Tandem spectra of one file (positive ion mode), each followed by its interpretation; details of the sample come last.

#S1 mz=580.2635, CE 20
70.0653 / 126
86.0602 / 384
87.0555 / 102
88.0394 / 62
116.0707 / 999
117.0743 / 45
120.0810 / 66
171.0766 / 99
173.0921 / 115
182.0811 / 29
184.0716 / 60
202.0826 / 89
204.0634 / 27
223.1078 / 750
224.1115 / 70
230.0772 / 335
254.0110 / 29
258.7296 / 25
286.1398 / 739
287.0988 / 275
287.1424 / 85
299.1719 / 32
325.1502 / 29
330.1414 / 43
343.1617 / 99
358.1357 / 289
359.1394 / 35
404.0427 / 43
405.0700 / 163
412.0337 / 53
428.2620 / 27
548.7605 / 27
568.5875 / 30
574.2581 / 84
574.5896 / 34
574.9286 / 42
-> Tentative formulas, best first: C29H39N3NaO8+ (89% of fragment height). Low-mass fragments fit 173.0921 C7H13N2O3+, 171.0766 C7H11N2O3+, 120.0810 C8H10N+, 116.0707 C5H10NO2+, 88.0394 C3H6NO2+, 87.0555 C3H7N2O+, 86.0602 C4H8NO+, 70.0653 C4H8N+.

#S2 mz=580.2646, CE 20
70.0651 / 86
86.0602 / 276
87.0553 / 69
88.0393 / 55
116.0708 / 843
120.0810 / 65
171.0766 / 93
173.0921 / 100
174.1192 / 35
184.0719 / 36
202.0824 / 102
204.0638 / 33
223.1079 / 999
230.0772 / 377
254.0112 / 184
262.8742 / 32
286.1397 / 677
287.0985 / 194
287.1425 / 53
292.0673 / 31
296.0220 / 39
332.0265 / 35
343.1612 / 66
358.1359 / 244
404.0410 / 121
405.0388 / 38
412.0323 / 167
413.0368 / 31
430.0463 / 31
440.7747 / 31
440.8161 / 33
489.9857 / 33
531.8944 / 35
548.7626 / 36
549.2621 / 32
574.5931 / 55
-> Low-mass fragments fit 173.0921 C7H13N2O3+, 171.0766 C7H11N2O3+, 120.0810 C8H10N+, 116.0708 C5H10NO2+, 88.0393 C3H6NO2+, 87.0553 C3H7N2O+, 86.0602 C4H8NO+, 70.0651 C4H8N+.

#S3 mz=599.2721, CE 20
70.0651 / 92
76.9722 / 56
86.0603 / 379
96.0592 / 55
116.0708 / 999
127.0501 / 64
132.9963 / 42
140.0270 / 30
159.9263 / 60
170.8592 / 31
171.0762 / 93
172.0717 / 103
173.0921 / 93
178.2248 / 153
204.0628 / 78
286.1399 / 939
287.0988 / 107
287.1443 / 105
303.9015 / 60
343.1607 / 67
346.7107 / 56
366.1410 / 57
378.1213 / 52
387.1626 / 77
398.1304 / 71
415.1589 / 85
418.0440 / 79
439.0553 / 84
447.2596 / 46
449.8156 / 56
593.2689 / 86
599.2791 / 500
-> Low-mass fragments fit 173.0921 C7H13N2O3+, 172.0717 C6H10N3O3+, 171.0762 C7H11N2O3+, 127.0501 C5H7N2O2+, 116.0708 C5H10NO2+, 86.0603 C4H8NO+, 70.0651 C4H8N+.

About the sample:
Study organism: Homo sapiens
Study: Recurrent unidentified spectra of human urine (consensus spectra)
